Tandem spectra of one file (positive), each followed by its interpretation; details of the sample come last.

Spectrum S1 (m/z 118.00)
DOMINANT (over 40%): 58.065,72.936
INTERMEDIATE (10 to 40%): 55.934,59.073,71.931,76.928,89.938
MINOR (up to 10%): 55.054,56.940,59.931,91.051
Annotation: Reads as inorganic or metal-containing ion. (p = 0.80). RT 266 s.

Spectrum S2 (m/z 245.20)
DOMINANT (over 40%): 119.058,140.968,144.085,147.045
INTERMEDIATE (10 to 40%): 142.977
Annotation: Reads as inorganic or metal-containing ion. This scan alone may not settle the call. (p = 0.78). RT 264 s.

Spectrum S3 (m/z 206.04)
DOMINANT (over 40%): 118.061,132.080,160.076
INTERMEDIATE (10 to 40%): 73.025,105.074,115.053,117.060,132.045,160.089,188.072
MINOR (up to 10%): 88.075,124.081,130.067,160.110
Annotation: Reads as inorganic or metal-containing ion. This scan alone may not settle the call. (p = 0.78). RT 265 s.

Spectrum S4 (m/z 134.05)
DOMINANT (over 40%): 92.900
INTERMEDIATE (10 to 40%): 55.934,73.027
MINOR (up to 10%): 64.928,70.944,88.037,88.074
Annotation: Reads as inorganic or metal-containing ion. (p = 0.80). RT 265 s.

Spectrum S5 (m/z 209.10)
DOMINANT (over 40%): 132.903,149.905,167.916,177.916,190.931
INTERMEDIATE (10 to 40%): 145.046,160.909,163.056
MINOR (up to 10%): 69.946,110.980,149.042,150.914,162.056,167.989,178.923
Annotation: Reads as inorganic or metal-containing ion. (p = 0.80). RT 264 s.

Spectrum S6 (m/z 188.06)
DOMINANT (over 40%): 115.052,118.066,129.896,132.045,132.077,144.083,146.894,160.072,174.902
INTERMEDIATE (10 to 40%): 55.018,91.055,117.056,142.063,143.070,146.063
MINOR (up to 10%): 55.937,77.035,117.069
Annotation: Reads as inorganic or metal-containing ion. This scan alone may not settle the call. (p = 0.78). RT 265 s.

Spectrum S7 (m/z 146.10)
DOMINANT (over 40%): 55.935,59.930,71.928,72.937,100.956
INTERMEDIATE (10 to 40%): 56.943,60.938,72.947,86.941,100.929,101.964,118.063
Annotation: Reads as inorganic or metal-containing ion. (p = 0.80). RT 265 s.

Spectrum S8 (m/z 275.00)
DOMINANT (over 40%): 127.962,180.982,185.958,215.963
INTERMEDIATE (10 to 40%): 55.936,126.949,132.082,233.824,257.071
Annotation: Reads as inorganic or metal-containing ion. This scan alone may not settle the call. (p = 0.78). RT 264 s.

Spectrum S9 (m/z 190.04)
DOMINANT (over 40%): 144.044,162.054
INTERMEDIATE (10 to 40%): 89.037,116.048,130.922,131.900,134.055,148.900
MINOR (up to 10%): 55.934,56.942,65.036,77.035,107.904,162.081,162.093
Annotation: Reads as inorganic or metal-containing ion. This scan alone may not settle the call. (p = 0.78). RT 265 s.

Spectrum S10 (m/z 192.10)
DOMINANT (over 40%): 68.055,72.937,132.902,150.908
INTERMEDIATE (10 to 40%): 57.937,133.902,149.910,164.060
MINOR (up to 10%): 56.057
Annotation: Reads as inorganic or metal-containing ion. (p = 0.80). RT 265 s.

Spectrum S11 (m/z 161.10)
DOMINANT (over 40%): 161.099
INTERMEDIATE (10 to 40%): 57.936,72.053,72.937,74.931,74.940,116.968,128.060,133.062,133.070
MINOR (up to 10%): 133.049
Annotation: Reads as inorganic or metal-containing ion. This scan alone may not settle the call. (p = 0.78). RT 266 s.

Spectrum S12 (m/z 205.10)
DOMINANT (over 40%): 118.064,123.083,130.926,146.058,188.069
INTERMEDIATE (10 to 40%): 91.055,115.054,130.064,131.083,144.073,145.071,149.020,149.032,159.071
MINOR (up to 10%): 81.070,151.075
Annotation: Reads as inorganic or metal-containing ion. This scan alone may not settle the call. (p = 0.78). RT 266 s.

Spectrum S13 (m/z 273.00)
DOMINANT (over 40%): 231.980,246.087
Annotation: Reads as inorganic or metal-containing ion. This scan alone may not settle the call. (p = 0.78). RT 264 s.

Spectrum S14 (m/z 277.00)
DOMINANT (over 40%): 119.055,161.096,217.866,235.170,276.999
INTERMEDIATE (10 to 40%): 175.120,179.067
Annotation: Reads as inorganic or metal-containing ion. This scan alone may not settle the call. (p = 0.78). RT 266 s.

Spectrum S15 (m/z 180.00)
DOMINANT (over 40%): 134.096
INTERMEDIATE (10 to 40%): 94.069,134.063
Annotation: Reads as inorganic or metal-containing ion. This scan alone may not settle the call. (p = 0.78). RT 264 s.

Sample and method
Source: Mus musculus
Instrument: ABI Sciex 5600 TripleTOF
Treatment: none (chow diet)
Material: serum
Genotype: wild type
This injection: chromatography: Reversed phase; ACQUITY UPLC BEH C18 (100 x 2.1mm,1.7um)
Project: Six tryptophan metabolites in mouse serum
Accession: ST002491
